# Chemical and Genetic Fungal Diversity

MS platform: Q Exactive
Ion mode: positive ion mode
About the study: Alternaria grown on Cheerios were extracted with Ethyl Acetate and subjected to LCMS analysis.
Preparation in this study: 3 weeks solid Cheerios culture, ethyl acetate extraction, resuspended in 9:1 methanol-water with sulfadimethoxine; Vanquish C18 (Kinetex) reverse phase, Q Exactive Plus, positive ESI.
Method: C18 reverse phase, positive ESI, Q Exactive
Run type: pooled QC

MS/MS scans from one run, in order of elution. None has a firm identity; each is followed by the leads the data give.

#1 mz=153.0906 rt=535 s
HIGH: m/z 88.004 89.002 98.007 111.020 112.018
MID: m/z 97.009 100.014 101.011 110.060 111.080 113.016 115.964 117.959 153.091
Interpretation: Composition C9H13O2+; not identified further. A better scan would help confirm this. Some main peaks are unassigned, so the spectrum may be mixed.

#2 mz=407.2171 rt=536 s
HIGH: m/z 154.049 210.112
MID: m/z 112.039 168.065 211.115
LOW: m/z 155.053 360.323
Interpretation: Fragments with one fitting formula: 168.065 C8H10NO3+, 154.049 C7H8NO3+, 112.039 C5H6NO2+. Ranked ion formulas (unconfirmed): C21H31N2O6+ (81% of fragment height).

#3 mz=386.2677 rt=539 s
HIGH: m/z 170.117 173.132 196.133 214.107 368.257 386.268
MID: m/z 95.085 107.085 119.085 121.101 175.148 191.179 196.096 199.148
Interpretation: C24H36NO3+; most likely C24H35NO3 as [M+H]+. No structure assigned. Estimated probability 0.91.
Annotated peaks: m/z 386.268 precursor | m/z 368.257 C24H34NO2+ (loss of H2O) | m/z 199.148 C15H19+ | m/z 196.133 C11H18NO2+ | m/z 196.096 C10H14NO3+ | m/z 191.179 C14H23+ | m/z 175.148 C13H19+ | m/z 173.132 C13H17+ | m/z 170.117 C9H16NO2+ | m/z 121.101 C9H13+ | m/z 119.085 C9H11+ | m/z 107.085 C8H11+ | m/z 95.085 C7H11+

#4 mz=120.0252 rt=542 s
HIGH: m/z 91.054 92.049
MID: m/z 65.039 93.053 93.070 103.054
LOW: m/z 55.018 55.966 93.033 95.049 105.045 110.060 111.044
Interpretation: No annotation.

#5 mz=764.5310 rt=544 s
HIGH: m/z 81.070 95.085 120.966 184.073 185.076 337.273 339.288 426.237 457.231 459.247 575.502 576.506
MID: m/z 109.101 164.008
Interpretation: Fragments with one fitting formula: 109.101 C8H13+, 95.085 C7H11+, 81.070 C6H9+.

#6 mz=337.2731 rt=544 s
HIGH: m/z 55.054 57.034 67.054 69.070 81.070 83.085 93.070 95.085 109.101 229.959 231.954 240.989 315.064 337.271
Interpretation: Likely the lipid MG 18:2 (C21H38O4, [M+H-H2O]+). Estimated probability 0.73.
Annotated peaks: m/z 337.271 precursor | m/z 109.101 C8H13+ | m/z 95.085 C7H11+ | m/z 93.070 C7H9+ | m/z 83.085 C6H11+ | m/z 81.070 C6H9+ | m/z 69.070 C5H9+ | m/z 67.054 C5H7+ | m/z 57.034 C3H5O+ | m/z 55.054 C4H7+

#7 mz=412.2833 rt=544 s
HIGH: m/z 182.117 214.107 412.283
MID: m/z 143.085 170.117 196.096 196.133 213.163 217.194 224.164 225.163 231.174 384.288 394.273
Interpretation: Composition C26H38NO3+; not identified further. Likely class: Prenol lipids. Estimated probability 0.99.
Annotated peaks: m/z 412.283 precursor | m/z 394.273 C26H36NO2+ (loss of H2O) | m/z 384.288 C25H38NO2+ (loss of CO) | m/z 231.174 C16H23O+ | m/z 225.163 C17H21+ | m/z 224.164 C13H22NO2+ | m/z 217.194 C16H25+ | m/z 213.163 C16H21+ | m/z 196.133 C11H18NO2+ | m/z 196.096 C10H14NO3+ | m/z 182.117 C10H16NO2+ | m/z 170.117 C9H16NO2+ | m/z 143.085 C11H11+

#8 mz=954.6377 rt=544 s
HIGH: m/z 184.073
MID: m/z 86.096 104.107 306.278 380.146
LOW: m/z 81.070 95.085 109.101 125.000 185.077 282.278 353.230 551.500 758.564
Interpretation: Ion formula probably C52H93NO12P+. Estimated probability 0.53.
Annotated peaks: m/z 380.146 C15H27NO8P+ | m/z 306.278 C20H36NO+ | m/z 184.073 C5H15NO4P+ | m/z 125.000 C2H6O4P+ | m/z 104.107 C5H14NO+ | m/z 86.096 C5H12N+
